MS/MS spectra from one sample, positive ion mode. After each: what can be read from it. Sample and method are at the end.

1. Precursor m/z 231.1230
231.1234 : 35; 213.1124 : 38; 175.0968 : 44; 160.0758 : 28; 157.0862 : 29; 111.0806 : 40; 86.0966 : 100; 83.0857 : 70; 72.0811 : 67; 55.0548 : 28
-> Neutral losses: H2O to 213.1124. Low-mass fragments fit 157.0862 C8H13O3+, 111.0806 C7H11O+, 86.0966 C5H12N+, 83.0857 C6H11+, 72.0811 C4H10N+, 55.0548 C4H7+. Eluted at 2.6 min.

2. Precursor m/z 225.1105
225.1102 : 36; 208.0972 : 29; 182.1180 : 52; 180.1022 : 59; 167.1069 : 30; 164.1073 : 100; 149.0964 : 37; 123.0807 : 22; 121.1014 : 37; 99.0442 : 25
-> Ion formula probably C10H18NaO4+. This spectrum alone may not be enough to confirm it. Much of the strong signal is not assigned to this ion. Eluted at 2.6 min.

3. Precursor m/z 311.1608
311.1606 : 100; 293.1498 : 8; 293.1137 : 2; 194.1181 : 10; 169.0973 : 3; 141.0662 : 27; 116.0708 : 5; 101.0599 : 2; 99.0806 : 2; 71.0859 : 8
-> Ion formula probably C15H23N2O5+. This spectrum alone may not be enough to confirm it. Eluted at 2.7 min.
Peak formulas, by exact mass: 71.0859 = C5H11+ | 99.0806 = C6H11O+ | 101.0599 = C5H9O2+ | 116.0708 = C5H10NO2+ | 141.0662 = C6H9N2O2+ | 169.0973 = C8H13N2O2+ | 194.1181 = C11H16NO2+ | 293.1498 = C15H21N2O4+ (loss of H2O) | 311.1606 = C15H23N2O5+ precursor

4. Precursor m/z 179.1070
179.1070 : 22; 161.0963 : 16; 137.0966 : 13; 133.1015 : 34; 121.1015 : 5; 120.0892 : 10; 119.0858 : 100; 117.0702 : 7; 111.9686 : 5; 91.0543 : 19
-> Likely formula C11H14O2 ([M+H]+, ion C11H15O2+). Eluted at 2.7 min.
Peak formulas, by exact mass: 91.0543 = C7H7+ (loss of C4H8O2) | 117.0702 = C9H9+ (loss of C2H6O2) | 119.0858 = C9H11+ (loss of C2H4O2) | 121.1015 = C9H13+ (loss of C2H2O2) | 133.1015 = C10H13+ (loss of CH2O2) | 137.0966 = C9H13O+ (loss of C2H2O) | 161.0963 = C11H13O+ (loss of H2O) | 179.1070 = C11H15O2+ precursor

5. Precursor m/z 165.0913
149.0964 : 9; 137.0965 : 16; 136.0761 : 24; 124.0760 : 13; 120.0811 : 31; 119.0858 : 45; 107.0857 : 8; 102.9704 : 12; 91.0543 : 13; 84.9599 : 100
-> Neutral losses: CO to 137.0965, CH2O2 to 119.0858. Low-mass fragments fit 149.0964 C10H13O+, 137.0965 C9H13O+, 136.0761 C8H10NO+, 124.0760 C7H10NO+, 120.0811 C8H10N+, 119.0858 C9H11+, 107.0857 C8H11+, 91.0543 C7H7+. Eluted at 2.7 min.

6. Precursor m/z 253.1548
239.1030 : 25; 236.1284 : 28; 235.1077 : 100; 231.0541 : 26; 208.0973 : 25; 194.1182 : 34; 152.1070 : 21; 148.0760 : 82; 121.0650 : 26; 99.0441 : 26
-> Ion formula probably C13H21N2O3+. This scan alone may not settle the call. Eluted at 2.7 min.
Peak formulas, by exact mass: 99.0441 = C5H7O2+ | 121.0650 = C8H9O+ | 148.0760 = C9H10NO+ | 152.1070 = C9H14NO+ | 194.1182 = C11H16NO2+ (loss of C2H5NO) | 208.0973 = C11H14NO3+ (loss of C2H7N) | 236.1284 = C13H18NO3+ (loss of NH3)

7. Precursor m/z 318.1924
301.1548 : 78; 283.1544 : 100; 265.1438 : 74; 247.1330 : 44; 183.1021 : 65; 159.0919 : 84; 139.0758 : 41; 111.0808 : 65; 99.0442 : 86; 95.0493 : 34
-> Ion formula probably C15H28NO6+. Another ion of the same compound would help confirm this. Eluted at 2.7 min.
Peak formulas, by exact mass: 95.0493 = C6H7O+ | 99.0442 = C5H7O2+ | 111.0808 = C7H11O+ | 139.0758 = C8H11O2+ | 183.1021 = C10H15O3+ | 247.1330 = C15H19O3+ (loss of H9NO3) | 265.1438 = C15H21O4+ (loss of 2 H2O + NH3) | 283.1544 = C15H23O5+ (loss of H2O + NH3)

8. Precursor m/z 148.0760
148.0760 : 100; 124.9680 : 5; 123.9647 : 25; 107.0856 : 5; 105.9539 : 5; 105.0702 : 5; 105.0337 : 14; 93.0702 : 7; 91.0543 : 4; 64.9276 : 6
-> Ion formula probably C9H10NO+. Eluted at 2.7 min.

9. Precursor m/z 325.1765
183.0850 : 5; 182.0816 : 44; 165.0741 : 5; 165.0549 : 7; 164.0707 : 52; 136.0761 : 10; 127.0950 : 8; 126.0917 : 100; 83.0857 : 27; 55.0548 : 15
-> Ion formula probably C16H25N2O5+. Eluted at 2.7 min.
Peak formulas, by exact mass: 55.0548 = C4H7+ | 83.0857 = C6H11+ | 126.0917 = C7H12NO+ | 136.0761 = C8H10NO+ | 164.0707 = C9H10NO2+ | 165.0549 = C9H9O3+ | 182.0816 = C9H12NO3+

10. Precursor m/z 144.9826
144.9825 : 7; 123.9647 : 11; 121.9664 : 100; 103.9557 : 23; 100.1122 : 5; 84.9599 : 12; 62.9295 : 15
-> Likely inorganic or metal-containing ion. Eluted at 2.8 min.

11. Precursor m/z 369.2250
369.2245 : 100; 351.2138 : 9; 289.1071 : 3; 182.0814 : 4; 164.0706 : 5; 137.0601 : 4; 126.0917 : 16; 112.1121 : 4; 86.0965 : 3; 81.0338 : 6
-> Neutral losses: H2O to 351.2138. Low-mass fragments fit 126.0917 C7H12NO+, 112.1121 C7H14N+, 86.0965 C5H12N+, 81.0338 C5H5O+. Eluted at 2.8 min.

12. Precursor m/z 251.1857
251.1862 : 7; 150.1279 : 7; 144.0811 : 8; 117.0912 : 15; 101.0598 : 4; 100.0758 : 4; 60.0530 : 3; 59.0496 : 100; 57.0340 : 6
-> Tentatively Tetrapropylene glycol, CC(O)COC(C)COC(C)COC(C)CO (C12H26O5, [M+H]+). Eluted at 2.8 min.
Ranked candidates for C12H26O5 [M+H]+: 50% Tetrapropylene glycol, CC(O)COC(C)COC(C)COC(C)CO | 7% CC(O)COCC(C)OC(C)COCC(C)O | 6% 1-[2-[2-(2-hydroxypropoxy)propoxy]propoxy]propan-2-ol, CC(O)COCC(C)OCC(C)OCC(C)O | 4% 3-[3-[3-(3-hydroxypropoxy)propoxy]propoxy]propan-1-ol, OCCCOCCCOCCCOCCCO | 33% not listed
Peak formulas, by exact mass: 57.0340 = C3H5O+ | 59.0496 = C3H7O+ | 117.0912 = C6H13O2+ | 251.1862 = C12H27O5+ precursor

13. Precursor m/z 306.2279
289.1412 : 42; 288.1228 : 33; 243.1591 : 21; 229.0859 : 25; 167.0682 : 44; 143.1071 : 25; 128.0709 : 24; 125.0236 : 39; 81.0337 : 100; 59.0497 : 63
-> Ion formula probably C15H32NO5+. This scan alone may not settle the call. Eluted at 2.8 min.
Peak formulas, by exact mass: 59.0497 = C3H7O+ | 81.0337 = C5H5O+ | 125.0236 = C6H5O3+ | 143.1071 = C8H15O2+ | 243.1591 = C13H23O4+ (loss of C2H9NO)

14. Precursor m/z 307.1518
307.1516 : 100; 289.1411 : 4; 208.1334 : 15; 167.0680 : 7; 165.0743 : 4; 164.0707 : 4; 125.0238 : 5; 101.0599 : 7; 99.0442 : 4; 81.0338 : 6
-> Neutral losses: H2O to 289.1411. Low-mass fragments fit 125.0238 C6H5O3+, 101.0599 C5H9O2+, 99.0442 C5H7O2+, 81.0338 C5H5O+. Eluted at 2.8 min.

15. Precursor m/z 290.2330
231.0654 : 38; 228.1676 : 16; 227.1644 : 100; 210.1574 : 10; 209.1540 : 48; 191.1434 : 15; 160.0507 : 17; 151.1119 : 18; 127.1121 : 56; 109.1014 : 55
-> Likely formula C15H28O4 ([M+NH4]+, ion C15H32NO4+). Eluted at 2.8 min.
Peak formulas, by exact mass: 109.1014 = C8H13+ | 127.1121 = C8H15O+ | 151.1119 = C10H15O+ | 191.1434 = C13H19O+ (loss of C2H13NO3) | 209.1540 = C13H21O2+ (loss of C2H11NO2) | 227.1644 = C13H23O3+ (loss of C2H9NO)

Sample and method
Organism: Homo sapiens
Acquired on: Q Exactive
Study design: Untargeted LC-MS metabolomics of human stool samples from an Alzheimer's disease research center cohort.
Sample metadata: material: stool
Study: U19 Stanford ADRC Samples
